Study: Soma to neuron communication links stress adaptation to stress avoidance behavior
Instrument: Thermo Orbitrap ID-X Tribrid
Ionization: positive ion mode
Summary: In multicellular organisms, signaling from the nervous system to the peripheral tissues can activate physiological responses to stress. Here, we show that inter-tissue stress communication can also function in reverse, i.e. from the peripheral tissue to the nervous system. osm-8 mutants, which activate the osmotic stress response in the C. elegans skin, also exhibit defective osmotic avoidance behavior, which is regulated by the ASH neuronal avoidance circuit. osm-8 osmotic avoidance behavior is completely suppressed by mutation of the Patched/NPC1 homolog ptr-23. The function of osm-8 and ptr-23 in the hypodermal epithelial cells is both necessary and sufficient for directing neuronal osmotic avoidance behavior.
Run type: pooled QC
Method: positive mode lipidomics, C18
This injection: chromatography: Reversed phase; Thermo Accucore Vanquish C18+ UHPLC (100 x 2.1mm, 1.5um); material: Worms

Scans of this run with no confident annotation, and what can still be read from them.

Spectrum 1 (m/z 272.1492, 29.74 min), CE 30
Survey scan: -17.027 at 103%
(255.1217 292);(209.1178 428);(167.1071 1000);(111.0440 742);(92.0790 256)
Ion formula probably C13H22NO5+.
Fragment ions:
  255.1217 C13H19O5+ (loss of NH3)
  209.1178 C12H17O3+ (loss of CH5NO2)
  167.1071 C10H15O2+
  111.0440 C6H7O2+

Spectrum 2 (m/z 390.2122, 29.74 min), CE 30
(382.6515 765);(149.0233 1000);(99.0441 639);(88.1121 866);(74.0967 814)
Ion formula probably C18H32NO8+. The spectrum may be mixed.
Fragment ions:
  149.0233 C8H5O3+
  99.0441 C5H7O2+
  88.1121 C5H14N+
  74.0967 C4H12N+

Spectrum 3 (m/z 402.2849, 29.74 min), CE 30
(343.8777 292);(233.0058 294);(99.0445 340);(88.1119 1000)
Ion formula probably C21H40NO6+. The spectrum may be mixed.
Fragment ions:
  99.0445 C5H7O2+
  88.1119 C5H14N+

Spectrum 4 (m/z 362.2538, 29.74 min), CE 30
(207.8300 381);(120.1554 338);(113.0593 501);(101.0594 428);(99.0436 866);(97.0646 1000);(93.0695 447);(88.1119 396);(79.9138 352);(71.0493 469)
Ion formula probably C18H36NO6+. The spectrum may be mixed.
Fragment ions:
  113.0593 C6H9O2+
  101.0594 C5H9O2+
  99.0436 C5H7O2+
  97.0646 C6H9O+
  93.0695 C7H9+
  88.1119 C5H14N+
  71.0493 C4H7O+

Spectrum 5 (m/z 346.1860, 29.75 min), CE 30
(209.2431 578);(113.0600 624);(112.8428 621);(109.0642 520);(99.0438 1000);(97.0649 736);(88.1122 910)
Ion formula C16H28NO7+; adduct and structure open. A better scan would help confirm this. The spectrum may be mixed.
Fragment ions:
  113.0600 C6H9O2+
  109.0642 C7H9O+
  99.0438 C5H7O2+
  97.0649 C6H9O+
  88.1122 C5H14N+

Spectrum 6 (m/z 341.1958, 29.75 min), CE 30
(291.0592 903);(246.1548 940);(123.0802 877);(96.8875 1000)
Ion formula probably C18H29O6+. A better scan would help confirm this. Some main peaks are unassigned, so the spectrum may be mixed. The spectrum may be mixed.

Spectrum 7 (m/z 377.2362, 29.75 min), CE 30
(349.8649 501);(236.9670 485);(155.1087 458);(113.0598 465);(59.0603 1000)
Ion formula probably C18H34NO7+. The selected precursor is its M+1 isotope peak. The spectrum may be mixed.

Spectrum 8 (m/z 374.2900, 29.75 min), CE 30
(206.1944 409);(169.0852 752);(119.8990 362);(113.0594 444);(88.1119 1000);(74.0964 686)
Ion formula probably C20H40NO5+. The spectrum may be mixed.
Fragment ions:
  169.0852 C9H13O3+
  113.0594 C6H9O2+
  88.1119 C5H14N+
  74.0964 C4H12N+

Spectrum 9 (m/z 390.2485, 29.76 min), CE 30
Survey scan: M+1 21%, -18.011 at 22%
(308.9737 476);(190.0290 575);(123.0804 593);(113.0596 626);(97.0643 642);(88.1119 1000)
Ion formula probably C19H36NO7+.
Fragment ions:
  123.0804 C8H11O+
  113.0596 C6H9O2+
  97.0643 C6H9O+
  88.1119 C5H14N+

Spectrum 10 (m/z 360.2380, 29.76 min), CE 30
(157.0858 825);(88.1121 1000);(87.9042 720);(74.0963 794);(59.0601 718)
Ion formula probably C18H34NO6+. A better scan would help confirm this. The spectrum may be mixed.
Fragment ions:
  157.0858 C8H13O3+
  88.1121 C5H14N+
  74.0963 C4H12N+

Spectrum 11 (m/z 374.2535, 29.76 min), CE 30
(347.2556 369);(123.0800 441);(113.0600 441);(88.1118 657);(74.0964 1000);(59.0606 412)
Ion formula probably C19H36NO6+. A better scan would help confirm this. The spectrum may be mixed.
Fragment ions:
  123.0800 C8H11O+
  113.0600 C6H9O2+
  88.1118 C5H14N+
  74.0964 C4H12N+

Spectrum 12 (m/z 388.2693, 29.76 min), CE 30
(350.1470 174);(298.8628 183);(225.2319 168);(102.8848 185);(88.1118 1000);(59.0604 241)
Ion formula probably C20H38NO6+. A better scan would help confirm this. The spectrum may be mixed.
Fragment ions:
  88.1118 C5H14N+

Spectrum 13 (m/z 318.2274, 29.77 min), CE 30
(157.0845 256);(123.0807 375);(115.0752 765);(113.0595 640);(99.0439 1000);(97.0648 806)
Ion formula probably C16H32NO5+. The spectrum may be mixed.
Fragment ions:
  123.0807 C8H11O+
  115.0752 C6H11O2+
  113.0595 C6H9O2+
  99.0439 C5H7O2+
  97.0648 C6H9O+

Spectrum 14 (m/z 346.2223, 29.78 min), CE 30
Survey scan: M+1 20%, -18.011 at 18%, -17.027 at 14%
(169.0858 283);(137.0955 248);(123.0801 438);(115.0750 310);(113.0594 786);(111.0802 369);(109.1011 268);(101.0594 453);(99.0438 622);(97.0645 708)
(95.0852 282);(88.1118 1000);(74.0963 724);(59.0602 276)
Ion formula probably C17H32NO6+. A better scan would help confirm this.
Fragment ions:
  169.0858 C9H13O3+
  137.0955 C9H13O+
  123.0801 C8H11O+
  115.0750 C6H11O2+
  113.0594 C6H9O2+
  111.0802 C7H11O+
  109.1011 C8H13+
  101.0594 C5H9O2+
  99.0438 C5H7O2+
  97.0645 C6H9O+
  95.0852 C7H11+
  88.1118 C5H14N+
  74.0963 C4H12N+

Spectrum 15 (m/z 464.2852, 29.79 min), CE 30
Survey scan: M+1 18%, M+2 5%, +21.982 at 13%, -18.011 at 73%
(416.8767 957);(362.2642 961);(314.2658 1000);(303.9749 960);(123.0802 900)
Ion formula probably C22H42NO9+. This ion alone may not settle the call.

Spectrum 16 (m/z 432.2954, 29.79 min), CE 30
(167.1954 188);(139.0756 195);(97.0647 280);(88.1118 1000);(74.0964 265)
Ion formula probably C22H42NO7+. The spectrum may be mixed.
Fragment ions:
  139.0756 C8H11O2+
  97.0647 C6H9O+
  88.1118 C5H14N+
  74.0964 C4H12N+

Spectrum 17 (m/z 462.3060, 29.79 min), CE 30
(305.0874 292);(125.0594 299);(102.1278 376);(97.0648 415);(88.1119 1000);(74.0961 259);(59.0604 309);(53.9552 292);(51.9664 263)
Ion formula probably C23H44NO8+. This ion alone may not settle the call. The spectrum may be mixed.
Fragment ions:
  125.0594 C7H9O2+
  102.1278 C6H16N+
  97.0648 C6H9O+
  88.1119 C5H14N+
  74.0961 C4H12N+

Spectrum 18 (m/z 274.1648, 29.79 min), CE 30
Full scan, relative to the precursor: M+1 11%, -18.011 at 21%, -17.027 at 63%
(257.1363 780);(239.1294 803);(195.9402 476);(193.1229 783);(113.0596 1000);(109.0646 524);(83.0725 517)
Ion formula probably C13H24NO5+.
Fragment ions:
  193.1229 C12H17O2+ (loss of CH7NO3)
  113.0596 C6H9O2+
  109.0646 C7H9O+

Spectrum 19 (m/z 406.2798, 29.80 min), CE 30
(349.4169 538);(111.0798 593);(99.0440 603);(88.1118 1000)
Ion formula probably C20H40NO7+. A better scan would help confirm this. The spectrum may be mixed.
Fragment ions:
  111.0798 C7H11O+
  99.0440 C5H7O2+
  88.1118 C5H14N+

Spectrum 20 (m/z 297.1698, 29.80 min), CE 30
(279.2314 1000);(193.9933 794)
Ion formula probably C16H25O5+. This ion alone may not settle the call. The spectrum may be mixed.

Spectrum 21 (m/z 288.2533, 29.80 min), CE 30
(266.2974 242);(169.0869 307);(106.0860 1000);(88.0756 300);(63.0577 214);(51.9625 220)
Tentatively Lauryl diethanolamide, CCCCCCCCCCCC(=O)N(CCO)CCO or a related isomer (C16H33NO3, [M+H]+). Class: Fatty Acyls. The spectrum may be mixed.
Candidates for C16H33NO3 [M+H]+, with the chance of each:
  Lauryl diethanolamide, CCCCCCCCCCCC(=O)N(CCO)CCO: 0.69
  other: 0.31
Fragment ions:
  106.0860 C4H12NO2+
  88.0756 C4H10NO+

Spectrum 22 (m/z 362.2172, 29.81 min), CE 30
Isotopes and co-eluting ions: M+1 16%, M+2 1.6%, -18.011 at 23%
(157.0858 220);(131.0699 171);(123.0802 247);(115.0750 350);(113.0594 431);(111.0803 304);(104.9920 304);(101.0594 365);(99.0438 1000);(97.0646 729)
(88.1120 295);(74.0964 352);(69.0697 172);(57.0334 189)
Ion formula probably C17H32NO7+.
Candidates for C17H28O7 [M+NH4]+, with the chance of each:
  Monic acid A, CC(=CC(=O)O)CC1OCC(CC2OC2C(C)C(C)O)C(O)C1O: 0.15
  CC(=CC(=O)O)C(O)C1OCC(CC=CC(C)C(C)O)C(O)C1O: 0.06
  other: 0.79
Fragment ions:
  157.0858 C8H13O3+
  131.0699 C6H11O3+
  123.0802 C8H11O+
  115.0750 C6H11O2+
  113.0594 C6H9O2+
  111.0803 C7H11O+
  101.0594 C5H9O2+
  99.0438 C5H7O2+
  97.0646 C6H9O+
  88.1120 C5H14N+
  74.0964 C4H12N+
  69.0697 C5H9+
  57.0334 C3H5O+

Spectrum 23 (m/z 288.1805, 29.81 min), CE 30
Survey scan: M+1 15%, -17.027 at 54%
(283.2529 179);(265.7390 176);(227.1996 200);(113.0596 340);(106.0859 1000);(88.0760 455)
Ion formula C14H26NO5+; adduct and structure open. A better scan would help confirm this.
Fragment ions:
  113.0596 C6H9O2+
  106.0859 C4H12NO2+
  88.0760 C4H10NO+

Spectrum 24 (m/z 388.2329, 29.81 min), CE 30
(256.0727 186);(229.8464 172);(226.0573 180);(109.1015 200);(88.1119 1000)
Ion formula probably C19H34NO7+. A better scan would help confirm this. The spectrum may be mixed.
Fragment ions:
  109.1015 C8H13+
  88.1119 C5H14N+

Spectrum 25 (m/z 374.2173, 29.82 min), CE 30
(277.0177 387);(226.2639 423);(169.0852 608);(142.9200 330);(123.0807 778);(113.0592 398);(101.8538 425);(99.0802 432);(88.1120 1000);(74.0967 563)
Ion formula probably C18H32NO7+. A better scan would help confirm this. The spectrum may be mixed.
Fragment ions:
  169.0852 C9H13O3+
  123.0807 C8H11O+
  113.0592 C6H9O2+
  99.0802 C6H11O+
  88.1120 C5H14N+
  74.0967 C4H12N+

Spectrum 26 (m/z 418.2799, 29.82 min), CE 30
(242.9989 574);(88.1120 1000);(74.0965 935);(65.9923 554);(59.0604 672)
Ion formula probably C21H40NO7+. A better scan would help confirm this. The spectrum may be mixed.
Fragment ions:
  88.1120 C5H14N+
  74.0965 C4H12N+

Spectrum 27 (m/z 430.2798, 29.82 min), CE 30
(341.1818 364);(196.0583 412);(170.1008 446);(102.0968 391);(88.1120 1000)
Ion formula probably C22H40NO7+. This ion alone may not settle the call. The spectrum may be mixed.
Fragment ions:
  341.1818 C17H27NO6+•
  88.1120 C5H14N+

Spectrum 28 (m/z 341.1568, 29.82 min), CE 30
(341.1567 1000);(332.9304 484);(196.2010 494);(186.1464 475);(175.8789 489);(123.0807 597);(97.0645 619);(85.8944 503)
Ion formula C15H26NaO7+; adduct and structure open. This ion alone may not settle the call. Some main peaks are unassigned, so the spectrum may be mixed. The spectrum may be mixed.

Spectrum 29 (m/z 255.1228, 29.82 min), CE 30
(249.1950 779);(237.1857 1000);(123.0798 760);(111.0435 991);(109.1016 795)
Ion formula C13H19O5+; adduct and structure open. A better scan would help confirm this. The spectrum may be mixed.
Fragment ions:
  123.0798 C8H11O+
  111.0435 C6H7O2+
  109.1016 C8H13+
